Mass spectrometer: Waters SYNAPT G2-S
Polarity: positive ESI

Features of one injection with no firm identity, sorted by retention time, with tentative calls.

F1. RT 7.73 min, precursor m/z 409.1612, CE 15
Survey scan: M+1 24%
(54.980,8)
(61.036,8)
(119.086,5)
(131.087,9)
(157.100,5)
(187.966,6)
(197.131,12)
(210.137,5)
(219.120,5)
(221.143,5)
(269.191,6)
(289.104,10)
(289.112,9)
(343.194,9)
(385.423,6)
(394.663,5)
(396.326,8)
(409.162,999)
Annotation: Best ion formula, uncertain: C22H26NaO6+.

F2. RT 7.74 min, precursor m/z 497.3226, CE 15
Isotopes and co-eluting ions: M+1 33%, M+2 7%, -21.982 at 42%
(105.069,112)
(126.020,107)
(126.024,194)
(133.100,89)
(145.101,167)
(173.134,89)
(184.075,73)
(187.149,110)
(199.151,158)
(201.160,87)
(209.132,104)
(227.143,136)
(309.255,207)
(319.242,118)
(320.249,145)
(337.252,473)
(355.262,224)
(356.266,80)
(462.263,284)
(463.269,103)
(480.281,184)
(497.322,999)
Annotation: No confident formula. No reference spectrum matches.

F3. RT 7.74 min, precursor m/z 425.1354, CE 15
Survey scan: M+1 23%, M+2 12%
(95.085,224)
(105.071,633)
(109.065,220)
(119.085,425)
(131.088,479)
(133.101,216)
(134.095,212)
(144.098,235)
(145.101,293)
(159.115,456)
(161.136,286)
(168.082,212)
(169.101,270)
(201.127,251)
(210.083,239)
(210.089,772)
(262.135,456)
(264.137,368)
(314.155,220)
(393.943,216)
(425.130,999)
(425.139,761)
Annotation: No confident formula. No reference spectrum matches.

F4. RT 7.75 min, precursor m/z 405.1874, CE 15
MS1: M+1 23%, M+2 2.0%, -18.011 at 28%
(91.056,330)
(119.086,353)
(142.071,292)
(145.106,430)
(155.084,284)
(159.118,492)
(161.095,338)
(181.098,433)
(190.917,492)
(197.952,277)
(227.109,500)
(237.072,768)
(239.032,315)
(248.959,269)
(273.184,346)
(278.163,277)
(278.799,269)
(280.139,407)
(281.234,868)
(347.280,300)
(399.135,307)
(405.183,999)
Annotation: No confident formula. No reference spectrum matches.

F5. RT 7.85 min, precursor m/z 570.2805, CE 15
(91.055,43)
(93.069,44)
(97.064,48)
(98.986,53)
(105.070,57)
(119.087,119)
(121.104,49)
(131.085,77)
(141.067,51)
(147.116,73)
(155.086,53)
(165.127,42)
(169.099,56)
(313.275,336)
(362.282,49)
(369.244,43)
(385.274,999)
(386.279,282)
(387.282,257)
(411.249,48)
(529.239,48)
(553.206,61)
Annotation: Best ion formula, uncertain: C28H45NO9P+. The spectrum may be mixed.
Peak formulas, by exact mass: 91.055 = C7H7+; 97.064 = C6H9O+; 105.070 = C8H9+; 119.087 = C9H11+; 131.085 = C10H11+; 141.067 = C4H14O3P+; 155.086 = C12H11+; 169.099 = C6H18O3P+; 313.275 = C19H37O3+; 369.244 = C24H33O3+; 411.249 = C19H40O7P+

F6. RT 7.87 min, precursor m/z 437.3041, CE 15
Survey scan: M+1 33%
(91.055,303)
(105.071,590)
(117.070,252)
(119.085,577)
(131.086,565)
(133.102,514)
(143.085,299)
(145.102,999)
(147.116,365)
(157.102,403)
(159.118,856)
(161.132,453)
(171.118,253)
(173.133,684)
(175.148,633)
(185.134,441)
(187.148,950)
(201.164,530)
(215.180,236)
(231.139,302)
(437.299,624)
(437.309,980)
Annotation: Best ion formula, uncertain: C29H41O3+.
Peak formulas, by exact mass: 91.055 = C7H7+; 105.071 = C8H9+; 117.070 = C9H9+; 119.085 = C9H11+; 131.086 = C10H11+; 133.102 = C10H13+; 145.102 = C11H13+; 147.116 = C11H15+; 157.102 = C12H13+; 159.118 = C12H15+; 161.132 = C12H17+; 171.118 = C13H15+; 173.133 = C13H17+; 175.148 = C13H19+; 185.134 = C14H17+; 187.148 = C14H19+; 201.164 = C15H21+; 215.180 = C16H23+; 231.139 = C15H19O2+; 437.309 = C29H41O3+ precursor

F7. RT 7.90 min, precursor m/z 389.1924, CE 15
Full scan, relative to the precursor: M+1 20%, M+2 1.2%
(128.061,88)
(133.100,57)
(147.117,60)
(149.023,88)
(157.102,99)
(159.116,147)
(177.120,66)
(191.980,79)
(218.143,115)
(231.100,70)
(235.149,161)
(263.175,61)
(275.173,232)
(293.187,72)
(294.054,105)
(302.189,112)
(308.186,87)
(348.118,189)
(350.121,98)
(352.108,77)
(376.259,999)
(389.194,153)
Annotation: Best ion formula, uncertain: C20H30NaO6+. Much of the strong signal is not assigned to this ion.

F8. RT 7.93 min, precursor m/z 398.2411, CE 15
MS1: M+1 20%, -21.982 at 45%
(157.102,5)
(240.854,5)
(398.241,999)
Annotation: [M+Na]+ of C21H33N3O3; best candidate, uncertain: CC(C)(C)C(=O)Nc1cc(NC(=O)C(C)(C)C)cc(NC(=O)C(C)(C)C)c1. Another ion of the same compound would help confirm this.
Peak formulas, by exact mass: 157.102 = C12H13+; 398.241 = C21H33N3NaO3+ precursor

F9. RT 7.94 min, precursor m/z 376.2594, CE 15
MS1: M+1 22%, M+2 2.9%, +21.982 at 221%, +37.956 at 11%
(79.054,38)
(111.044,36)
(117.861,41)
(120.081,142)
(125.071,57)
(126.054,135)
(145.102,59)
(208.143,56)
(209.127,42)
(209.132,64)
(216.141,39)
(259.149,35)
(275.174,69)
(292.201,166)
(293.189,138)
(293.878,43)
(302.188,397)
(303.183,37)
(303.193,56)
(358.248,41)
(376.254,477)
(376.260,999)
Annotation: [M+H]+ of C21H33N3O3; best candidate, uncertain: CC(C)(C)C(=O)Nc1cc(NC(=O)C(C)(C)C)cc(NC(=O)C(C)(C)C)c1. Likely class: Benzene and substituted derivatives. This scan alone may not settle the call.
Chance of each structure for C21H33N3O3 [M+H]+: 65% CC(C)(C)C(=O)Nc1cc(NC(=O)C(C)(C)C)cc(NC(=O)C(C)(C)C)c1; 35% not listed
Peak formulas, by exact mass: 79.054 = C6H7+; 111.044 = C6H7O2+; 120.081 = C8H10N+; 125.071 = C6H9N2O+; 126.054 = C6H8NO2+; 145.102 = C11H13+; 292.201 = C16H26N3O2+ loss of C5H8O; 302.188 = C17H24N3O2+ loss of C4H10O; 358.248 = C21H32N3O2+ loss of H2O; 376.260 = C21H34N3O3+ precursor

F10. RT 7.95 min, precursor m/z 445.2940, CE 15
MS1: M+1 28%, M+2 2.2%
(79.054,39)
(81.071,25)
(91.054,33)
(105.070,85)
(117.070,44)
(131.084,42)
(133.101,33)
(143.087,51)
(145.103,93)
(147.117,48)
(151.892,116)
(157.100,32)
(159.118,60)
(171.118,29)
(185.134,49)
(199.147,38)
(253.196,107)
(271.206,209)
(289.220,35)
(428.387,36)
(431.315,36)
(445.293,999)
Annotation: Best ion formula, uncertain: C27H41O5+.
Peak formulas, by exact mass: 79.054 = C6H7+; 81.071 = C6H9+; 91.054 = C7H7+; 105.070 = C8H9+; 117.070 = C9H9+; 133.101 = C10H13+; 143.087 = C11H11+; 147.117 = C11H15+; 171.118 = C13H15+; 185.134 = C14H17+; 253.196 = C19H25+; 271.206 = C19H27O+; 445.293 = C27H41O5+ precursor

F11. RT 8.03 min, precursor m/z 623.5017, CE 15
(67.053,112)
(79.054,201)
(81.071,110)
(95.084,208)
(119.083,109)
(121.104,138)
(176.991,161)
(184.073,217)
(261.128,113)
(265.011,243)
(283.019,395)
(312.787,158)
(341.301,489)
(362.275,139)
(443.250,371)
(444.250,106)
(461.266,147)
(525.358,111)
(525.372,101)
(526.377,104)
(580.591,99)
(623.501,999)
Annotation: No confident formula. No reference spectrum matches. The spectrum may be mixed.

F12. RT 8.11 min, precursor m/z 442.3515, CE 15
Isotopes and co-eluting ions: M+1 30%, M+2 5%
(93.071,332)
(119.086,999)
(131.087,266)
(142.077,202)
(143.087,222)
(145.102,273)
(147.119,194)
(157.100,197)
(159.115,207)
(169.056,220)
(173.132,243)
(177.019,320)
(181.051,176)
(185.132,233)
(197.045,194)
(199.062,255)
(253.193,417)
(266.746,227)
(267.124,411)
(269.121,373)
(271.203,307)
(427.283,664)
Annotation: Best ion formula, uncertain: C25H48NO5+. This scan alone may not settle the call. Much of the strong signal is not assigned to this ion.

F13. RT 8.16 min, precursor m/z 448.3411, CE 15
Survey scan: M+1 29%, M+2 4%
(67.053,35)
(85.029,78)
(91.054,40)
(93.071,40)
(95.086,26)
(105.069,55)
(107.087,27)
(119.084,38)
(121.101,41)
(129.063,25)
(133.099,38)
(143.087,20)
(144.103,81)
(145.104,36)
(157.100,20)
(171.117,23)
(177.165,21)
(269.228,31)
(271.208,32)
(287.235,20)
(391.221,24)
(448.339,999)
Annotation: Ranked ion formulas (unconfirmed): C27H46NO4+ (54% of fragment height). Top candidate: [M+H]+ of C27H45NO4. Assuming C27H46NO4+: main product ions: 269.228 C20H29+, 177.165 C13H21+, 171.117 C13H15+, 144.103 C7H14NO2+, 121.101 C9H13+, 105.069 C8H9+, 95.086 C7H11+, 93.071 C7H9+, 91.054 C7H7+, 85.029 C4H5O2+, 67.053 C5H7+. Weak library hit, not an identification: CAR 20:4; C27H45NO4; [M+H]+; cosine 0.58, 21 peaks.

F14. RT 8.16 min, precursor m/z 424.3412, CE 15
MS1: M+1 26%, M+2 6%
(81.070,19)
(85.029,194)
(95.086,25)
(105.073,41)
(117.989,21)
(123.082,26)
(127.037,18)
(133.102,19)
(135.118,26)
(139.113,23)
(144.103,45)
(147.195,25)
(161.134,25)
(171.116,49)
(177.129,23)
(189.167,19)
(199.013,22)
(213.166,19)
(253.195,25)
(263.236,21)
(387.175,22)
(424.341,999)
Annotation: Best ion formula, uncertain: C25H46NO4+. This scan alone may not settle the call.

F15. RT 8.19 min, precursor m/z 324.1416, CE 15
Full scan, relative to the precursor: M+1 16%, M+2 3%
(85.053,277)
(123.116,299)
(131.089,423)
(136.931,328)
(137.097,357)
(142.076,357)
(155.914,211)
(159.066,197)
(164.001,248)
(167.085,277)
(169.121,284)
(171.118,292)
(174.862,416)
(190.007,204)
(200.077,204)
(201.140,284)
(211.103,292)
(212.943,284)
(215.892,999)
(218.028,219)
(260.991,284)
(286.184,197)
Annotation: No confident formula. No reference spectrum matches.
